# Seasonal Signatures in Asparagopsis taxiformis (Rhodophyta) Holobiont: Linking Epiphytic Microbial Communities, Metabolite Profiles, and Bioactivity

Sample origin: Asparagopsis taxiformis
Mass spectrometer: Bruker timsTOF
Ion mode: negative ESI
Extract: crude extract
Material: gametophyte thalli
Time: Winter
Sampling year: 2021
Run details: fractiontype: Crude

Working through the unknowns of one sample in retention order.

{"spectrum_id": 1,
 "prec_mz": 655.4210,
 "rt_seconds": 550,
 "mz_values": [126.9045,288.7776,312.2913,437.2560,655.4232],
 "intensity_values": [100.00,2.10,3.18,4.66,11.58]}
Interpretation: The ion is C39H59O8-. This scan alone may not settle the call. Much of the strong signal is not assigned to this ion.

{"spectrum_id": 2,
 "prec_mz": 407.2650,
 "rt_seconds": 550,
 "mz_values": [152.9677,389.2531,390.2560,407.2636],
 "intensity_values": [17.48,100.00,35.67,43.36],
 "ion": ["C2HO8-","C20H37O7- (loss of H2O)","","C20H39O8- precursor"]}
Interpretation: The ion is C20H39O8-. This scan alone may not settle the call.

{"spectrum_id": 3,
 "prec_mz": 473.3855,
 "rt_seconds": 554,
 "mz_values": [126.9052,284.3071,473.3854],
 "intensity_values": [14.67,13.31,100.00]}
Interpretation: Tentative composition C27H53O6-. This ion alone may not settle the call.

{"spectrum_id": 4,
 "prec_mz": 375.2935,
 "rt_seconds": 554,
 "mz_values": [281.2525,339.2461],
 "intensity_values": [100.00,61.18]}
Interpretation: Tentative composition C21H43O3S-. This ion alone may not settle the call.

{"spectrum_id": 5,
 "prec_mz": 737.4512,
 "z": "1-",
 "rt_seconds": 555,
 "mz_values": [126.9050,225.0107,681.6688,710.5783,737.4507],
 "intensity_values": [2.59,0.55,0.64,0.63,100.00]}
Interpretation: The ion is C37H69O12S-. This scan alone may not settle the call.

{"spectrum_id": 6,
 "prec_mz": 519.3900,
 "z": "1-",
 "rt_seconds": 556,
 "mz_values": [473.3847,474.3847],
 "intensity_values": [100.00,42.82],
 "ion": ["C27H53O6- (loss of CH2O2)",""]}
Interpretation: Tentative composition C28H55O8-.

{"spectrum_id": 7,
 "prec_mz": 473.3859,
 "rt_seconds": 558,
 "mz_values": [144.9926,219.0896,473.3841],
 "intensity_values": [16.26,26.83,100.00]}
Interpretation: Tentative composition C27H53O6-. This ion alone may not settle the call.

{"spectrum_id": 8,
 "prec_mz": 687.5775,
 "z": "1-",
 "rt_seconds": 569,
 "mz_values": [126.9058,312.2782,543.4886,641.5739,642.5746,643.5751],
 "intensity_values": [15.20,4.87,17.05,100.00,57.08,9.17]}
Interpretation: Likely inorganic or metal-containing ion.

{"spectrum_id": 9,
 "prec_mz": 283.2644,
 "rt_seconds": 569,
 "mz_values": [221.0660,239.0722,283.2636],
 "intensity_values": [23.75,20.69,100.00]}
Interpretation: The ion is C18H35O2-.

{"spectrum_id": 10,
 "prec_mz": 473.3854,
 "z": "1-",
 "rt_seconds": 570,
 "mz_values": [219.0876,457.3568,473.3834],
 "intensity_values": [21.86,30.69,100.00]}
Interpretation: Tentative composition C27H53O6-. This ion alone may not settle the call.

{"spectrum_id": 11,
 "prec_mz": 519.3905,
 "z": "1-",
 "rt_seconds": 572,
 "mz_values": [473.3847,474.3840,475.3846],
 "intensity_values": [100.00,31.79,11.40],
 "ion": ["C27H53O6- (loss of CH2O2)","",""]}
Interpretation: Tentative composition C28H55O8-.

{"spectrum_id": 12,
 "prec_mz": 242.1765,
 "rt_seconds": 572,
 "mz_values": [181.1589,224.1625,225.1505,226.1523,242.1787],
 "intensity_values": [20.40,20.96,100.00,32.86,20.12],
 "ion": ["C12H21O- (loss of CH3NO2)","","C13H21O3- (loss of NH3)","","C13H24NO3- precursor"]}
Interpretation: The ion is C13H24NO3-. This scan alone may not settle the call.
Ranked candidates for C13H25NO3 [M-H]-: 0.11 11-acetamidoundecanoic acid, CC(=O)NCCCCCCCCCCC(=O)O; 0.89 none of these

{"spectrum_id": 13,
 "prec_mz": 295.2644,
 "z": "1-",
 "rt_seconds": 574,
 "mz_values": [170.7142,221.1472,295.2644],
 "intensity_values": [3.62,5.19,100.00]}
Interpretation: Tentative composition C19H35O2-. This scan alone may not settle the call.

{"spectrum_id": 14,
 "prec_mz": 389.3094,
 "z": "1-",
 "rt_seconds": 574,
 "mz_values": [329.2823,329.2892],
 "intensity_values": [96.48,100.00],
 "ion": ["","C20H41OS- (loss of C2H4O2)"]}
Interpretation: Tentative composition C22H45O3S-. This ion alone may not settle the call.

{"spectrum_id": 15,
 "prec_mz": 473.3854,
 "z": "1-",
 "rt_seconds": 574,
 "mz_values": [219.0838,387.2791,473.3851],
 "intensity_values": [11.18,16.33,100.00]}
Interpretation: Tentative composition C27H53O6-. This ion alone may not settle the call.

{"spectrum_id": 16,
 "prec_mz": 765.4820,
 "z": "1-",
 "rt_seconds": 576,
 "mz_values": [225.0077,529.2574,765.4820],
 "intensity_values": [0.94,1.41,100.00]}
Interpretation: The ion is C39H73O12S-. This scan alone may not settle the call.

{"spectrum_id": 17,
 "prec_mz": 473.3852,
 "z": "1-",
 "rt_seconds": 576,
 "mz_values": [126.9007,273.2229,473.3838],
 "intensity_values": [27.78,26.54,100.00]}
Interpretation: Tentative composition C27H53O6-. This ion alone may not settle the call.

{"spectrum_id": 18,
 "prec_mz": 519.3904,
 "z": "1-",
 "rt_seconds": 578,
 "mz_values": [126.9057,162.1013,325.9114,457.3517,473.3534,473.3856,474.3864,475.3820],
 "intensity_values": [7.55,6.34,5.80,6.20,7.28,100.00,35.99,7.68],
 "ion": ["","","","","","C27H53O6- (loss of CH2O2)","",""]}
Interpretation: The ion is C28H55O8-. This scan alone may not settle the call.

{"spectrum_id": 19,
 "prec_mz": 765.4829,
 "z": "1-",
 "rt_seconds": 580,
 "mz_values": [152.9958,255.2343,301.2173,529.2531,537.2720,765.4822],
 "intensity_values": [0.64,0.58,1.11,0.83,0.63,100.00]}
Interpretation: The ion is C39H73O12S-. This scan alone may not settle the call.

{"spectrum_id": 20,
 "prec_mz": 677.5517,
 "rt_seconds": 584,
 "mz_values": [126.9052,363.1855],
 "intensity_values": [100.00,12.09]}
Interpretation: Likely inorganic or metal-containing ion. This scan alone may not settle the call.

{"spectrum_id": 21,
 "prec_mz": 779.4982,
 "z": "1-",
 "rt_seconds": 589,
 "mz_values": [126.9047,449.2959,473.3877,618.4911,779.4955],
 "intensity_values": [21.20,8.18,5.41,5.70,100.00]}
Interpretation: Tentative composition C40H75O12S-. This scan alone may not settle the call.

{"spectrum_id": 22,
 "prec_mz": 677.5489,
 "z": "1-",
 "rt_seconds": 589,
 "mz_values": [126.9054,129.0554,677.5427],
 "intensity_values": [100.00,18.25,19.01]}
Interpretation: Likely inorganic or metal-containing ion. This scan alone may not settle the call.

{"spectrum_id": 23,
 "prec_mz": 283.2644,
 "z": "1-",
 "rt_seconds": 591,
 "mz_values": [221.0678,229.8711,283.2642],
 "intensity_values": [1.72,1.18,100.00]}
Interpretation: The ion is C18H35O2-. This scan alone may not settle the call.

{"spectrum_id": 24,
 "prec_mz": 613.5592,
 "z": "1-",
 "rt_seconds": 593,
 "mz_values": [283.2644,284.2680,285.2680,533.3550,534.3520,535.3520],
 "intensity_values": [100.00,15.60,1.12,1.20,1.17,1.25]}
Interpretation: Tentative formulas, best first: C41H73O3- (55% of fragment height).

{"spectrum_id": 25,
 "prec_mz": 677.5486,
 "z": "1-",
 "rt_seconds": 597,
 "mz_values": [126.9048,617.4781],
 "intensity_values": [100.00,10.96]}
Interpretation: Likely inorganic or metal-containing ion. This scan alone may not settle the call.

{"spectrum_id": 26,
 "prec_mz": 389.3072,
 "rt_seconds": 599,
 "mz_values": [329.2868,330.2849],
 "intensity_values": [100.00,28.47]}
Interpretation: The ion is C25H41O3-. This scan alone may not settle the call.

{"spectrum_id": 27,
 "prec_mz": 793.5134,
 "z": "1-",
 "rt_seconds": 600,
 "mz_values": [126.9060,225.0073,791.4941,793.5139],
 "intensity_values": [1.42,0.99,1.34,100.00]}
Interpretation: Tentative composition C41H77O12S-. This scan alone may not settle the call.

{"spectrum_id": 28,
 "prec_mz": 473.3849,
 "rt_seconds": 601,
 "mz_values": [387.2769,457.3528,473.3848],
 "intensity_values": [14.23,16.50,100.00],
 "ion": ["C21H39O6- (loss of C6H14)","C26H49O6- (loss of CH4)","C27H53O6- precursor"]}
Interpretation: Tentative composition C27H53O6-. This ion alone may not settle the call.

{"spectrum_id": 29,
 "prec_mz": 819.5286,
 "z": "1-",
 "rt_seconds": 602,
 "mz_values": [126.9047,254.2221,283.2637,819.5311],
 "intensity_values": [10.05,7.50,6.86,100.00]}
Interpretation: Tentative composition C43H79O12S-. This scan alone may not settle the call.
